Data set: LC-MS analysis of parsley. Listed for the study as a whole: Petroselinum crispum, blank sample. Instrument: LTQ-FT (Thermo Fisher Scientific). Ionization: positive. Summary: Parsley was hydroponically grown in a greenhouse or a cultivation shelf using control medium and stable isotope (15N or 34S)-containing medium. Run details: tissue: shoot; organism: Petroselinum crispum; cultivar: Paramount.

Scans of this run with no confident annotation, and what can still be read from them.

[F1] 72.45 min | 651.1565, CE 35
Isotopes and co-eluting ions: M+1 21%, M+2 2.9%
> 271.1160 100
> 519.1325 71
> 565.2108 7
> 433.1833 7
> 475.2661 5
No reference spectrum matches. Ranked ion formulas (unconfirmed): C24H38NaO15P2+, score 0.51. The first would be C24H38O15P2 as [M+Na]+.

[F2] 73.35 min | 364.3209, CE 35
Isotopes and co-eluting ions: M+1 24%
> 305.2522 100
Tentative composition C23H42NO2+. Some main peaks are unassigned, so the spectrum may be mixed.

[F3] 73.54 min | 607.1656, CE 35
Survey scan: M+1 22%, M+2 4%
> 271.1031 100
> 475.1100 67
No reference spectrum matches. Ranked ion formulas (unconfirmed): C28H31O15+, score 0.83. The first would be C28H30O15 as [M+H]+. Under C28H31O15+: fragments: 475.1100 C19H23O14+, 271.1031 C9H19O9+.

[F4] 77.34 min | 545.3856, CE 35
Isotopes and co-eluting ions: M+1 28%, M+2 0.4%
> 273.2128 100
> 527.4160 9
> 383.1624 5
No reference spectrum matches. Ranked ion formulas (unconfirmed): C24H58N4O5PS+, score 0.22.

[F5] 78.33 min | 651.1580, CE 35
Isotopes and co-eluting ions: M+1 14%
> 271.0760 100 = C19H11O2+
> 519.1548 67
> 565.1081 6
> 433.0731 5
> 475.1760 4
Ion formula C29H31O17+; adduct and structure open. A better scan would help confirm this. Confidence 0.95.

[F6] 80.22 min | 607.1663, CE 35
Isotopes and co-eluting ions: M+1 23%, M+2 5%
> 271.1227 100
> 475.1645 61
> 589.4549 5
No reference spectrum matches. Ranked ion formulas (unconfirmed): C29H27N4O11+, score 0.11.

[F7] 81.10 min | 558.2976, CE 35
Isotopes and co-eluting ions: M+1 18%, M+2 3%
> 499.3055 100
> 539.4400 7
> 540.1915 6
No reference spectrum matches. Ranked ion formulas (unconfirmed): C31H45NO6P+, score 0.13.

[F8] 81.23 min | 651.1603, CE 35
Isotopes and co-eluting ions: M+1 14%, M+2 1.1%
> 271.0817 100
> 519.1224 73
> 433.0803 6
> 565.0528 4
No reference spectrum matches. Ranked ion formulas (unconfirmed): C32H33ClNaO11+, score 0.11.

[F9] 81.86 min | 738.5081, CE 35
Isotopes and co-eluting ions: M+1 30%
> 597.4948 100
Tentative composition C41H73NO8P+.

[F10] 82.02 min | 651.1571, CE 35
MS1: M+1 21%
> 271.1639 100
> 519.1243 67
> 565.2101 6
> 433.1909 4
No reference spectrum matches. No confident formula.

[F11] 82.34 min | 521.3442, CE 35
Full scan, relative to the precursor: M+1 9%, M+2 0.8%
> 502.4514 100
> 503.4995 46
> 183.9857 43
Tentative composition C26H51NO7P+. The selected precursor is its M+1 isotope peak.

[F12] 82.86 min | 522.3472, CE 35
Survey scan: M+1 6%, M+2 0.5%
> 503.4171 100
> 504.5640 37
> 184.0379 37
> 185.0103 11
Tentative composition C26H51NO7P+. The selected precursor is its M+2 isotope peak.

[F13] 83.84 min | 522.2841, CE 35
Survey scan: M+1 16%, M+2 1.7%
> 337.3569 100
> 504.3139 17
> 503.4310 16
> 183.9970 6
Tentative composition C24H45NO9P+. A better scan would help confirm this. Some main peaks are unassigned, so the spectrum may be mixed.

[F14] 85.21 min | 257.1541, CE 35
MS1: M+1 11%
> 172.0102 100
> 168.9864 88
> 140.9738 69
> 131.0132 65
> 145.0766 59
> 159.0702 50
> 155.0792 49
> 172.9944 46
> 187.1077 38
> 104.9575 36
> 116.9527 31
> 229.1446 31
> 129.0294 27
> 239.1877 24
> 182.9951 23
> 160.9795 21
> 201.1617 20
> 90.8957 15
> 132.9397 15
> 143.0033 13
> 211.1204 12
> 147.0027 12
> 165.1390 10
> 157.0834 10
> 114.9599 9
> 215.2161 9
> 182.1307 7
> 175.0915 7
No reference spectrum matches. No confident formula.

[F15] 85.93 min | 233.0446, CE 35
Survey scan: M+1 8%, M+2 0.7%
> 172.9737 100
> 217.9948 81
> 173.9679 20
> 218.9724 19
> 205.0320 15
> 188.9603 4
Reads as inorganic or metal-containing ion. A better scan would help confirm this. Confidence 0.78.
